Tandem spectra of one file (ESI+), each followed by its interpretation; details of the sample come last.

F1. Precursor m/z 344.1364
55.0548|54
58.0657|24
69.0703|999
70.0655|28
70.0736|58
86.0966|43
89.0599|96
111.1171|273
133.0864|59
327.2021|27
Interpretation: Fragments with one fitting formula: 133.0864 C6H13O3+, 111.1171 C8H15+, 89.0599 C4H9O2+, 69.0703 C5H9+, 55.0548 C4H7+.

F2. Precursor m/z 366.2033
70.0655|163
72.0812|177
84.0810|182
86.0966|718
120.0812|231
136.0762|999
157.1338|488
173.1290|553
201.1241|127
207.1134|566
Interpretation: [M+H]+ of C18H27N3O5; a weak lead is Thr-Val-Phe, CC(C)C(NC(=O)C(N)C(C)O)C(=O)NC(Cc1ccccc1)C(=O)O or something close to it. Likely class: Polypeptides.
Chance of each structure for C18H27N3O5 [M+H]+: Thr-Val-Phe, CC(C)C(NC(=O)C(N)C(C)O)C(=O)NC(Cc1ccccc1)C(=O)O (0.56) | Val-Thr-Phe, CC(C)C(N)C(=O)NC(C(=O)NC(Cc1ccccc1)C(=O)O)C(C)O (0.03) | not listed (0.41)
Annotated peaks: m/z 70.0655 C4H8N+ | m/z 72.0812 C4H10N+ | m/z 84.0810 C5H10N+ | m/z 86.0966 C5H12N+ | m/z 120.0812 C8H10N+ | m/z 136.0762 C8H10NO+ | m/z 157.1338 C8H17N2O+ | m/z 173.1290 C8H17N2O2+ | m/z 201.1241 C9H17N2O3+ | m/z 207.1134 C11H15N2O2+

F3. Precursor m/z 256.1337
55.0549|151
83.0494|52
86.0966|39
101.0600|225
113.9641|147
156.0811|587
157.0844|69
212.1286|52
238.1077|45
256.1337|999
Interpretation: Ion C16H18NO2+, likely [M]+ of C16H18NO2; structure open. Likely class: Pyridines and derivatives.
Chance of each structure for C16H18NO2 [M]+: O=C(O)CCCC[n+]1ccc(-c2ccccc2)cc1 (in silico) (0.18) | O=C(O)CCCC[n+]1cccc(-c2ccccc2)c1 (in silico) (0.03) | not listed (0.79)
Annotated peaks: m/z 55.0549 C4H7+ | m/z 83.0494 C5H7O+ | m/z 86.0966 C5H12N+ | m/z 101.0600 C5H9O2+ | m/z 156.0811 C11H10N+ | m/z 256.1337 C16H18NO2+ precursor

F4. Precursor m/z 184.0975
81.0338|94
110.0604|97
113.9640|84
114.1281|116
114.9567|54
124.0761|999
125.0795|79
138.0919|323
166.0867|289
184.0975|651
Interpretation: Ion C9H14NO3+, likely [M+H]+ of C9H13NO3; structure open.
Chance of each structure for C9H13NO3 [M+H]+: CC1(C)OC(=O)C2C(=O)NCCC21 (0.07) | O=C(O)CC12CCCN1C(=O)CC2 (in silico) (0.04) | not listed (0.89)
Annotated peaks: m/z 81.0338 C5H5O+ | m/z 110.0604 C6H8NO+ loss of C3H6O2 | m/z 124.0761 C7H10NO+ loss of C2H4O2 | m/z 138.0919 C8H12NO+ loss of CH2O2 | m/z 166.0867 C9H12NO2+ loss of H2O | m/z 184.0975 C9H14NO3+ precursor

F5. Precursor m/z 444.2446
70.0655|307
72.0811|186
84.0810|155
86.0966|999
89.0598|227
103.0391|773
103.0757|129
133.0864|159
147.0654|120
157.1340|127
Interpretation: Tentative composition C18H38NO11+. Likely class: Carboxylic acids and derivatives.
Annotated peaks: m/z 89.0598 C4H9O2+ | m/z 103.0391 C4H7O3+ | m/z 103.0757 C5H11O2+ | m/z 133.0864 C6H13O3+ | m/z 147.0654 C6H11O4+

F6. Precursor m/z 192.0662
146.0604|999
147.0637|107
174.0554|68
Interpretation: [M+H]+ of C10H9NO3, probably (2-oxo-2,3-dihydro-1H-indol-3-yl)acetic acid, O=C(O)CC1C(O)=Nc2ccccc21. Likely class: Indoles and derivatives.
Chance of each structure for C10H9NO3 [M+H]+: (2-oxo-2,3-dihydro-1H-indol-3-yl)acetic acid, O=C(O)CC1C(O)=Nc2ccccc21 (0.78) | 4-hydroxy-1,2-dihydroquinoline-2-carboxylic acid, O=C(O)C1C=C(O)c2ccccc2N1 (0.03) | not listed (0.19)
Annotated peaks: m/z 146.0604 C9H8NO+ loss of CH2O2 | m/z 174.0554 C10H8NO2+ loss of H2O

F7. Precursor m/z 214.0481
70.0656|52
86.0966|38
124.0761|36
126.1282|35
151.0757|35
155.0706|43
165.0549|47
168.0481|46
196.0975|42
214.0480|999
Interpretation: Ion formula C10H9NNaO3+; adduct and structure open. Another ion of the same compound would help confirm this.

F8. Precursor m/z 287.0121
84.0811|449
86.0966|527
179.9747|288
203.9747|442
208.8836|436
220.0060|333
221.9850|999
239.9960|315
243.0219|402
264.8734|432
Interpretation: Reads as iron adduct ion (FeC12H11N2O3+).

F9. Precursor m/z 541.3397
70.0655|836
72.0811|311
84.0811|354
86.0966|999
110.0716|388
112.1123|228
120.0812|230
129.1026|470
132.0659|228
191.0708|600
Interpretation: Tentative composition C30H45N4O5+.
Annotated peaks: m/z 70.0655 C4H8N+ | m/z 72.0811 C4H10N+ | m/z 84.0811 C5H10N+ | m/z 86.0966 C5H12N+ | m/z 110.0716 C5H8N3+ | m/z 112.1123 C7H14N+ | m/z 120.0812 C8H10N+ | m/z 129.1026 C6H13N2O+ | m/z 132.0659 C5H10NO3+ | m/z 191.0708 C11H11O3+

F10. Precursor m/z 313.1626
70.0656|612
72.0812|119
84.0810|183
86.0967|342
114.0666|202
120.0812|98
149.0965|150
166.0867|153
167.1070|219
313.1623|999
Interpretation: Tentative formulas, best first: C12H21N6O4+, score 0.90. If right, neutral C12H20N6O4, [M+H]+. Under C12H21N6O4+: main product ions: 166.0867 C9H12NO2+, 120.0812 C8H10N+, 114.0666 C4H8N3O+, 86.0967 C5H12N+, 84.0810 C5H10N+, 72.0812 C4H10N+, 70.0656 C4H8N+.

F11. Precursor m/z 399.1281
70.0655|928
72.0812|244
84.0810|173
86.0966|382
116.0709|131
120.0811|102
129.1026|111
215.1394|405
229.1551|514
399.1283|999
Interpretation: Tentative formulas, best first: C12H24N4O9P+, score 0.61. If right, neutral C12H23N4O9P, [M+H]+. Under C12H24N4O9P+: main product ions: 229.1551 C11H21N2O3+, 215.1394 C10H19N2O3+, 129.1026 C6H13N2O+, 120.0811 C8H10N+, 116.0709 C5H10NO2+, 86.0966 C5H12N+, 84.0810 C5H10N+, 72.0812 C4H10N+, 70.0655 C4H8N+.

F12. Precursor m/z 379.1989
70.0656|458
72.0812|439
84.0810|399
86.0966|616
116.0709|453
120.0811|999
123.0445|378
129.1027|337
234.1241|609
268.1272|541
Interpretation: Fragments with one fitting formula: 129.1027 C6H13N2O+, 123.0445 C7H7O2+, 120.0811 C8H10N+, 116.0709 C5H10NO2+, 86.0966 C5H12N+, 84.0810 C5H10N+, 72.0812 C4H10N+, 70.0656 C4H8N+. Commonly read as 120.0811 (phenylalanine immonium), 86.0966 (leucine or isoleucine immonium), 84.0810 (lysine or pipecolate immonium), though other structures fit.

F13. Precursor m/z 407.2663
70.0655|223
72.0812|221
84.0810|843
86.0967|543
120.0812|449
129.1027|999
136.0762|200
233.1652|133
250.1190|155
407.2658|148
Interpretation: Ion C21H35N4O4+, likely [M+H]+ of C21H34N4O4; structure open.
Chance of each structure for C21H34N4O4 [M+H]+: Lys-Leu-Phe, CC(C)CC(NC(=O)C(N)CCCCN)C(=O)NC(Cc1ccccc1)C(=O)O (0.17) | Lys-Ile-Phe, CCC(C)C(NC(=O)C(N)CCCCN)C(=O)NC(Cc1ccccc1)C(=O)O (0.12) | Leu-Lys-Phe, CC(C)CC(N)C(=O)NC(CCCCN)C(=O)NC(Cc1ccccc1)C(=O)O (0.05) | not listed (0.66)
Annotated peaks: m/z 70.0655 C4H8N+ | m/z 72.0812 C4H10N+ | m/z 84.0810 C5H10N+ | m/z 86.0967 C5H12N+ | m/z 120.0812 C8H10N+ | m/z 129.1027 C6H13N2O+ | m/z 136.0762 C8H10NO+ | m/z 233.1652 C14H21N2O+ | m/z 250.1190 C12H16N3O3+ | m/z 407.2658 C21H35N4O4+ precursor

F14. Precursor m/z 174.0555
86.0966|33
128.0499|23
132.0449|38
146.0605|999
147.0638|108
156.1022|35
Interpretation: Ion C10H8NO2+, likely [M+H]+ of C10H7NO2; structure open.
Chance of each structure: N-Phenylmaleimide, O=C1C=CC(=O)N1c1ccccc1 as [M+H]+ (0.09) | (2-oxo-2,3-dihydro-1H-indol-3-yl)acetic acid, O=C(O)CC1C(O)=Nc2ccccc21 as [M+H-H2O]+ (0.06) | not listed (0.85)
Annotated peaks: m/z 146.0605 C9H8NO+ loss of CO

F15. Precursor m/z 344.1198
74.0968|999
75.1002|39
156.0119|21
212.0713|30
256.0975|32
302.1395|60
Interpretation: Fragments with one fitting formula: 74.0968 C4H12N+. Tentative formulas, best first: C12H26NO6S2+, score 0.49.
